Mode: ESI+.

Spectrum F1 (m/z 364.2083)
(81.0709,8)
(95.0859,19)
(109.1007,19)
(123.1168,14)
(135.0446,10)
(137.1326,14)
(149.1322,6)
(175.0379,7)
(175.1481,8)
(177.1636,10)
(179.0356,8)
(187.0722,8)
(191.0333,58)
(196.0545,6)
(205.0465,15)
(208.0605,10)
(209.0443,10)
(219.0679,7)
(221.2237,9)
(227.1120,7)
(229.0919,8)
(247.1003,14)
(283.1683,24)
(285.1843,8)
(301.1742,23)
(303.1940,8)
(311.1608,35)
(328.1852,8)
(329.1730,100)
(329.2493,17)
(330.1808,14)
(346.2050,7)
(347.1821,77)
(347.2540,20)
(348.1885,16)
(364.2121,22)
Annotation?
Losses from the precursor: NH3 to 347.1821. Small ions: 109.1007 C8H13+. Tentative formulas, best first: C20H30NO5+ 0.38. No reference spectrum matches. It comes off at 4.3 min.

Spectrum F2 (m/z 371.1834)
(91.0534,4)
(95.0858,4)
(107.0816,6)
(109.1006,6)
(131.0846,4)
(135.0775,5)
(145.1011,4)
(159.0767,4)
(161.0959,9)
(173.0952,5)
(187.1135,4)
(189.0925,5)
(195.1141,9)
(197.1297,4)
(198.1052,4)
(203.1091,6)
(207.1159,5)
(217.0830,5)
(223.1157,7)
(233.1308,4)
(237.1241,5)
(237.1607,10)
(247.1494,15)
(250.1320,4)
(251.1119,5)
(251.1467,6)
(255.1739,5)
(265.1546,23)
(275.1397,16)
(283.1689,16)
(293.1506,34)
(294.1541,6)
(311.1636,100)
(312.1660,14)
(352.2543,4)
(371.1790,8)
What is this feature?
Tentative composition C22H27O5+. Another ion of the same compound would help confirm this. It comes off at 5.6 min.

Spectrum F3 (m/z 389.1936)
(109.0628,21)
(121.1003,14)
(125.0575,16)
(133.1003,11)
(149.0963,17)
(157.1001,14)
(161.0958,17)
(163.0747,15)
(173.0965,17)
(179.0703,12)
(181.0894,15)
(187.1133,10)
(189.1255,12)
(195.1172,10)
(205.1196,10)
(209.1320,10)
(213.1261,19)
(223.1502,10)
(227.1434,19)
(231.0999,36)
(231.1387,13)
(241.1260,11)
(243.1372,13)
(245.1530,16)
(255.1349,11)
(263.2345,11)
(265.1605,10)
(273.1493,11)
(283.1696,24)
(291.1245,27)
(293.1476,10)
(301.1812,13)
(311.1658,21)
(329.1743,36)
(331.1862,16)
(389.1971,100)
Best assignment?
Losses from the precursor: C6H10O4 to 243.1372, C6H12O6 to 209.1320. Small ions: 157.1001 C12H13+, 133.1003 C10H13+. No formula scored well. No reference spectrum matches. It comes off at 5.7 min.

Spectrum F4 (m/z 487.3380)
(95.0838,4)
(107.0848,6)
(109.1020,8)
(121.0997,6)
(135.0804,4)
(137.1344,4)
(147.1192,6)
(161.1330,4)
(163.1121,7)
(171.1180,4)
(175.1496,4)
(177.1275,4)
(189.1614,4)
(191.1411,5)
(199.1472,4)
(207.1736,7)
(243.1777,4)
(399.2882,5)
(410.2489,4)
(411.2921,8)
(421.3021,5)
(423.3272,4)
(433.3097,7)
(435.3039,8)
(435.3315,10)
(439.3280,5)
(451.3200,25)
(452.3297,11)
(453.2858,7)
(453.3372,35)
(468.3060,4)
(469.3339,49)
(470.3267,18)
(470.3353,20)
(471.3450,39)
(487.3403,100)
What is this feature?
Tentative composition C30H47O5+. It comes off at 6.0 min.

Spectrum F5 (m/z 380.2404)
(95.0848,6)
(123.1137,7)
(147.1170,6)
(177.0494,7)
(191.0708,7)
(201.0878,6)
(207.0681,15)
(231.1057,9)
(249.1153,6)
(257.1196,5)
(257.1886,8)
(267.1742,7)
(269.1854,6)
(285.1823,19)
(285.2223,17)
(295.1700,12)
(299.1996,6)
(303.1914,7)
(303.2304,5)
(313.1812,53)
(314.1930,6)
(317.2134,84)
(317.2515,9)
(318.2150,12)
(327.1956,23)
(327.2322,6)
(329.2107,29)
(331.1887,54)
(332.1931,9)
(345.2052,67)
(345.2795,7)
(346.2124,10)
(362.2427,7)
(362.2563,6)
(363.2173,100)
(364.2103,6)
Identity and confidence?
Small ions: 95.0848 C7H11+. No formula scored well. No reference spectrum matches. It comes off at 4.5 min.

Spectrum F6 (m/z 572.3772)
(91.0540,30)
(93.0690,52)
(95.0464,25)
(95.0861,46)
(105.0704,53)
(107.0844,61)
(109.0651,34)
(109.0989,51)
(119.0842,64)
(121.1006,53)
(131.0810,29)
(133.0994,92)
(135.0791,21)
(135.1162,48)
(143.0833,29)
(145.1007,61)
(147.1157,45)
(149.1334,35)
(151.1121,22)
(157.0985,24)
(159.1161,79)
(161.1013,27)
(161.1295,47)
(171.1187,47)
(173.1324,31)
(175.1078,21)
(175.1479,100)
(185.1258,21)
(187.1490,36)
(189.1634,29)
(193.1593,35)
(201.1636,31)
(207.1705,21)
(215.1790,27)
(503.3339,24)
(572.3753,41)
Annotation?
Small ions: 159.1161 C12H15+, 147.1157 C11H15+, 145.1007 C11H13+, 135.1162 C10H15+, 131.0810 C5H11N2O2+, 119.0842 C9H11+, 107.0844 C8H11+, 93.0690 C7H9+, 91.0540 C7H7+. Often a marker: 91.0540 (benzyl or tropylium); isomers are possible. No formula scored well. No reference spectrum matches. It comes off at 3.7 min.

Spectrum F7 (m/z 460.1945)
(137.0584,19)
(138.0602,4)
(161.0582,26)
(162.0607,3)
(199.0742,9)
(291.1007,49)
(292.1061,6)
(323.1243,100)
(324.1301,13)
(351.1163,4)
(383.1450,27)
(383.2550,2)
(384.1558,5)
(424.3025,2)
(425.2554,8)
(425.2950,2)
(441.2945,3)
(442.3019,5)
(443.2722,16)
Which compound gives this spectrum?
[M+NH4]+ of C24H26O8; best candidate, uncertain: Dimeric coniferyl acetate, COc1cc(C2Oc3c(OC)cc(C=CCOC(C)=O)cc3C2COC(C)=O)ccc1O. Confidence 0.56. It comes off at 2.8 min.
Structure candidates for C24H26O8 [M+NH4]+, most likely first: Dimeric coniferyl acetate, COc1cc(C2Oc3c(OC)cc(C=CCOC(C)=O)cc3C2COC(C)=O)ccc1O: 56% | other: 44%
Peaks: 137.0584 = C8H9O2+ | 161.0582 = C10H9O2+ | 199.0742 = C13H11O2+ | 323.1243 = C20H19O4+ | 383.1450 = C22H23O6+ (C2H7NO2 lost)

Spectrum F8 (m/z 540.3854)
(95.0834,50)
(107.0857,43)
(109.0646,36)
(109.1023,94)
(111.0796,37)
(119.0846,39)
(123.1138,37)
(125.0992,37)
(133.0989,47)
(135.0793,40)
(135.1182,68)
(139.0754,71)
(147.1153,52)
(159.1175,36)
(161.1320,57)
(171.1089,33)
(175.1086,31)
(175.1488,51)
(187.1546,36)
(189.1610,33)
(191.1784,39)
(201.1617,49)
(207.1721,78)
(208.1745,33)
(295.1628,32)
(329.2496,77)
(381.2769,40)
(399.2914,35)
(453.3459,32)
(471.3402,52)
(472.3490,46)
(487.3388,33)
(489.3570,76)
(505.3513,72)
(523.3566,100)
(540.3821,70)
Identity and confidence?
Losses from the precursor: NH3 to 523.3566. Small ions: 161.1320 C12H17+, 147.1153 C11H15+, 119.0846 C9H11+, 111.0796 C7H11O+, 109.0646 C7H9O+. No formula scored well. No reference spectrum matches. It comes off at 4.5 min.

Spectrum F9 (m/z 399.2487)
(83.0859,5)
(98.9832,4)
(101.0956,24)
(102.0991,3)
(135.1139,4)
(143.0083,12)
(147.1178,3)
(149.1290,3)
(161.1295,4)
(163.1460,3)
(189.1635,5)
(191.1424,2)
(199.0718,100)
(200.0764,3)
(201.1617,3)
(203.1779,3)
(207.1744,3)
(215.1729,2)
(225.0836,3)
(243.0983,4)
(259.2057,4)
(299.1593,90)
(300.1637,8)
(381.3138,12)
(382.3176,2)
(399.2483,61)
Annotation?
[M+H]+ of C18H39O7P, probably Tri(butoxyethyl)phosphate, CCCCOCCOP(=O)(OCCOCCCC)OCCOCCCC. Likely class: Organic phosphoric acids and derivatives. Confidence 0.88. It comes off at 6.8 min.
Structure candidates for C18H39O7P [M+H]+, most likely first: Tri(butoxyethyl)phosphate, CCCCOCCOP(=O)(OCCOCCCC)OCCOCCCC: 88% | other: 12%
Peaks: 83.0859 = C6H11+ | 101.0956 = C6H13O+ | 199.0718 = C6H16O5P+ | 243.0983 = C8H20O6P+ | 299.1593 = C12H28O6P+ | 399.2483 = C18H40O7P+ (precursor)

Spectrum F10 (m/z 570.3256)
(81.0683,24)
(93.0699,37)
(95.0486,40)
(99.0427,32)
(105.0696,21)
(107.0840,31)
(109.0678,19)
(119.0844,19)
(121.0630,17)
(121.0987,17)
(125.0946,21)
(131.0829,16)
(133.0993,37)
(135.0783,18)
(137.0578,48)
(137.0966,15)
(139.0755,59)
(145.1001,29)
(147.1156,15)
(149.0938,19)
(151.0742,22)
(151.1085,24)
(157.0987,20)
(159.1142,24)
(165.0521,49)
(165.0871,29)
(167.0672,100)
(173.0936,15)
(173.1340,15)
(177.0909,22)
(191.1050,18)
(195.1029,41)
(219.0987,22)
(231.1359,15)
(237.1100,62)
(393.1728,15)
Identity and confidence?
Tentative composition C29H48NO10+. It comes off at 3.1 min.

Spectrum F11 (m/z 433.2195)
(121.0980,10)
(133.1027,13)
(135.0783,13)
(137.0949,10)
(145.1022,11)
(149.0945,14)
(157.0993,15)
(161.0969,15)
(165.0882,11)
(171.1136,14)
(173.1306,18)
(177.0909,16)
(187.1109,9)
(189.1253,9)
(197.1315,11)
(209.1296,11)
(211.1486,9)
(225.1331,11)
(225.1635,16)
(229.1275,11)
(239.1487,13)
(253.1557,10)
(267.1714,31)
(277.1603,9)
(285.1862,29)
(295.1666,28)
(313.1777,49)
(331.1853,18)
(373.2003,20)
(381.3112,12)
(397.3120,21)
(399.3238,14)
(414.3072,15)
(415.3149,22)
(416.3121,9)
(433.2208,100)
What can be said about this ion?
Likely formula C24H32O7 ([M+H]+, ion C24H33O7+). It comes off at 6.2 min.

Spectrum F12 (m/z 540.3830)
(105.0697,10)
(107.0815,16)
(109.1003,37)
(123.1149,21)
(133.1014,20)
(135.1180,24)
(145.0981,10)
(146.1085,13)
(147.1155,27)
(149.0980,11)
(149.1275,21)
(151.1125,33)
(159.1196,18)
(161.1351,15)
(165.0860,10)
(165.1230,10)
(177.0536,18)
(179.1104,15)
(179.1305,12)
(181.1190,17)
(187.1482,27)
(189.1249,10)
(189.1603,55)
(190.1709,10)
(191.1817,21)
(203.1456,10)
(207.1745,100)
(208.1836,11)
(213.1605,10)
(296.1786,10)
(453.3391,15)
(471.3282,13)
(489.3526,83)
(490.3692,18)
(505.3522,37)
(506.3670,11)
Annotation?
Small ions: 147.1155 C11H15+, 109.1003 C8H13+, 105.0697 C8H9+. No formula scored well. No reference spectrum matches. It comes off at 6.3 min.

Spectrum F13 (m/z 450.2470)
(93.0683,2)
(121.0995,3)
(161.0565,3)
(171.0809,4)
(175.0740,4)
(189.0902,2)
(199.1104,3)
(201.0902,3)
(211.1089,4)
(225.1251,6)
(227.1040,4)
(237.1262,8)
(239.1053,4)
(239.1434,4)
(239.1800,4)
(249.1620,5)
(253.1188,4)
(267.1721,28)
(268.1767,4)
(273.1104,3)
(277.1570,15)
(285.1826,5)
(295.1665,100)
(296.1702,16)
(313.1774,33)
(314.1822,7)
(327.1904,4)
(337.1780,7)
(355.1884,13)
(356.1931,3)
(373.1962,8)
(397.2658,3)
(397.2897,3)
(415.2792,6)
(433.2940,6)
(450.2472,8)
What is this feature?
No formula scored well. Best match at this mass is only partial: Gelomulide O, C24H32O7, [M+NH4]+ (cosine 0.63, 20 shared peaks). It comes off at 3.3 min.

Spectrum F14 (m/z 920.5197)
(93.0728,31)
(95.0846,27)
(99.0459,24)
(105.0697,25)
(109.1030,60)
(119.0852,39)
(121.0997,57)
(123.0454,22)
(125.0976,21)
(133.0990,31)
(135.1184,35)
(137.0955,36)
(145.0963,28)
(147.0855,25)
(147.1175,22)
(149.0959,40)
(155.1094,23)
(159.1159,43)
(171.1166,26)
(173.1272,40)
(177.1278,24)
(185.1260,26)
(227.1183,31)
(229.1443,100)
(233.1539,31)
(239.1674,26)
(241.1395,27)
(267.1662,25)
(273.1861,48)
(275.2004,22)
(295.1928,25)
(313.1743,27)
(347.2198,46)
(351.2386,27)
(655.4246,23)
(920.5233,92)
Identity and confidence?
Small ions: 159.1159 C12H15+, 145.0963 C6H13N2O2+, 137.0955 C9H13O+, 119.0852 C9H11+, 105.0697 C8H9+, 95.0846 C7H11+. No formula scored well. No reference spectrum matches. It comes off at 4.5 min.

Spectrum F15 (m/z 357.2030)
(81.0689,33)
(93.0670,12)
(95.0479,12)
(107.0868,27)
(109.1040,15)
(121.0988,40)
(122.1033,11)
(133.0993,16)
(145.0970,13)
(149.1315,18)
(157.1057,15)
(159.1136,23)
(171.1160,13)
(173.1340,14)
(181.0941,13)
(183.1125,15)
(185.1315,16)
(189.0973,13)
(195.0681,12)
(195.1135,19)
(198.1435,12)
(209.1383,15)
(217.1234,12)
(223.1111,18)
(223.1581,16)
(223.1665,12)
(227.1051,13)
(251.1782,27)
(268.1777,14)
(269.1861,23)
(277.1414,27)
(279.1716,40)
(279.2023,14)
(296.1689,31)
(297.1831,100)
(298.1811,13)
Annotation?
Tentative composition C22H29O4+. It comes off at 4.2 min.

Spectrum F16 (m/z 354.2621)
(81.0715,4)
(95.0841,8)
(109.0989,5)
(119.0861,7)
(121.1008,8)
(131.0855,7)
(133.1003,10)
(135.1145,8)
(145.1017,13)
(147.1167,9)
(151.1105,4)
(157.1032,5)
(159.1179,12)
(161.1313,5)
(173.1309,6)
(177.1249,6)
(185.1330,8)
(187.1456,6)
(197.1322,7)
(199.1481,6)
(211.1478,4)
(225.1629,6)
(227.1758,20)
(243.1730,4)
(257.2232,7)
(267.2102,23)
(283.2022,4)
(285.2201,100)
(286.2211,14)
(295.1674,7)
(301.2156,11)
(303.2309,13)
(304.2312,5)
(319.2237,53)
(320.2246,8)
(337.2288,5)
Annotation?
Likely formula C20H32O4 ([M+NH4]+, ion C20H36NO4+). It comes off at 3.0 min.

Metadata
Species: Euphorbia abdelkuri
MS platform: maXis
Setting: botanical garden greenhouse
Method: LC-MS/MS reverse phase C18, ESI positive, qTOF maXis II
Extract: ethyl acetate then acetonitrile
Material: whole plant, pooled specimens
Project: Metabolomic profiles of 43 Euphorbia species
Keywords: Euphorbia, LC-MS
